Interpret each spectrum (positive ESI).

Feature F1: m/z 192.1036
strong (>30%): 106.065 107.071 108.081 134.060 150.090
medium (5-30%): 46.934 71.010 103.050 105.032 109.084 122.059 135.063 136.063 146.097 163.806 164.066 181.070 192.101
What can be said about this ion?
Neutral losses: CH2O2 to 146.097. Tentative composition C11H14NO2+. This scan alone may not settle the call. RT = 180 s

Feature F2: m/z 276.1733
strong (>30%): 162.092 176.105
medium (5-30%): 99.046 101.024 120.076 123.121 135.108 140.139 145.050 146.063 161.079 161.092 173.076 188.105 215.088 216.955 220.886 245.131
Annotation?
Neutral losses: CH5N to 245.131. Assigned ions: 188.105 C12H14NO+, 176.105 C11H14NO+, 162.092 C10H12NO+, 120.076 C3H10N3O2+. [M+H]+ of C15H21N3O2; best candidate, uncertain: Physostigmine, CNC(=O)Oc1ccc2c(c1)C1(C)CCN(C)C1N2C. Much of the strong signal is not assigned to this ion. RT = 181 s

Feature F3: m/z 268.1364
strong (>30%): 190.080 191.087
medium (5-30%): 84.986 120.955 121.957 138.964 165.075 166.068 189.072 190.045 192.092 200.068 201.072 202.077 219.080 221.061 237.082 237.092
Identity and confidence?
Neutral losses: CH5N to 237.092. Fragment formulas: 237.092 C16H13O2+, 219.080 C16H11O+, 200.068 C12H10NO2+, 191.087 C15H11+. [M+H]+ of C17H17NO2; a weak lead is apomorphine, CN1CCc2cccc3c2C1Cc1ccc(O)c(O)c1-3 or something close to it. RT = 184 s.
Possible structures for C17H17NO2 [M+H]+ (probability): 0.34 apomorphine, CN1CCc2cccc3c2C1Cc1ccc(O)c(O)c1-3 | 0.07 CN1CCc2ccc(O)c3c2C1Cc1ccc(O)cc1-3 | 0.05 CN1CCc2cc(O)c(O)c3c2C1Cc1ccccc1-3 | 0.05 CN1CCc2cccc3c2C1Cc1cc(O)c(O)cc1-3 | 0.04 CN1CCc2ccc(O)c3c2C1Cc1c(O)cccc1-3 | 0.45 something else

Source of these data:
MS platform: maXis
Sample metadata: run type: standard; extract: methanol; dose: 10 µM
Study: NIH Pharmacologically Active Library
MassIVE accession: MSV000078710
